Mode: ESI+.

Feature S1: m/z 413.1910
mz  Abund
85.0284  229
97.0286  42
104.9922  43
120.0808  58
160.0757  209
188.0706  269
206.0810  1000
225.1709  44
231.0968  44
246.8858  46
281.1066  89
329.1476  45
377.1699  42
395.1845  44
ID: Assigned ions: 206.0810 C11H12NO3+, 188.0706 C11H10NO2+, 160.0757 C10H10NO+, 85.0284 C4H5O2+. Tentative composition C19H29N2O8+. Eluted at 2.0 min.

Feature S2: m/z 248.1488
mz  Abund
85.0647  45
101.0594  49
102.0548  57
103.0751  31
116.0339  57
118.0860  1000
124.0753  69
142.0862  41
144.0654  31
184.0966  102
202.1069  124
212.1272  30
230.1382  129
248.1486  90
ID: Mass differences fit H2O to 230.1382, C2H6O to 202.1069. Fragment formulas: 230.1382 C11H20NO4+, 118.0860 C5H12NO2+. Likely CCOC(=O)CCNC(=O)C(O)C(C)(C)CO (C11H21NO5, [M+H]+). Likely class: Carboxylic acids and derivatives. Eluted at 2.0 min.
Possible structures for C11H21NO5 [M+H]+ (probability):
CCOC(=O)CCNC(=O)C(O)C(C)(C)CO (0.74)
something else (0.26)

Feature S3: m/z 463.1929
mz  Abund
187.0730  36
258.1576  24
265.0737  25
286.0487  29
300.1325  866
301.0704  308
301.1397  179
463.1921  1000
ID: Mass differences fit C6H10O5 to 301.1397. Formula: undetermined. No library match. Eluted at 2.4 min.

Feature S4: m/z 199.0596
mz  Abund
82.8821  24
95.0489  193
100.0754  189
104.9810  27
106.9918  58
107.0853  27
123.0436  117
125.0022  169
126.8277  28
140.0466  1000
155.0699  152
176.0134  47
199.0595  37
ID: Mass differences fit CO2 to 155.0699. Fragments: 155.0699 C8H11O3+, 123.0436 C7H7O2+, 95.0489 C6H7O+. Likely Syringic acid, COc1cc(C(=O)O)cc(OC)c1O (C9H10O5, [M+H]+). Likely class: Benzene and substituted derivatives. Eluted at 2.5 min.
Possible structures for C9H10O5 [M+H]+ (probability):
Syringic acid, COc1cc(C(=O)O)cc(OC)c1O (0.79)
something else (0.21)

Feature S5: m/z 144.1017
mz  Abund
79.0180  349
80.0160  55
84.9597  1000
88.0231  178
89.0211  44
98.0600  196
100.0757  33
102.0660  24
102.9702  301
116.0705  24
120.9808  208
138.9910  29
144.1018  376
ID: Mass differences fit C2H6O to 98.0600. Assigned ions: 98.0600 C5H8NO+, 79.0180 C5H3O+. Tentative composition C7H14NO2+. Much of the strong signal is not assigned to this ion. Eluted at 2.7 min.

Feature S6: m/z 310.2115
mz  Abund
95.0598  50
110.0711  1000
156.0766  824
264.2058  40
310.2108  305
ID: Fragments: 264.2058 C15H26N3O+, 156.0766 C6H10N3O2+, 110.0711 C5H8N3+, 95.0598 C5H7N2+. [M+H]+ of C16H27N3O3; best candidate, uncertain: C10:0 N-Acyl Histidine, CCCCCCCCCC(=O)NC(Cc1cnc[nH]1)C(=O)O. Eluted at 3.2 min.
Possible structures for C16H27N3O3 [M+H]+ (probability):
C10:0 N-Acyl Histidine, CCCCCCCCCC(=O)NC(Cc1cnc[nH]1)C(=O)O (0.61)
something else (0.39)

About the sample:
Instrument: Q Exactive
Sample: material: wine stain extract; extract: methanol-water (1:1); run type: standard; method: C18 reverse phase, ESI positive, Q Exactive
Title: phase2 1000 teeth
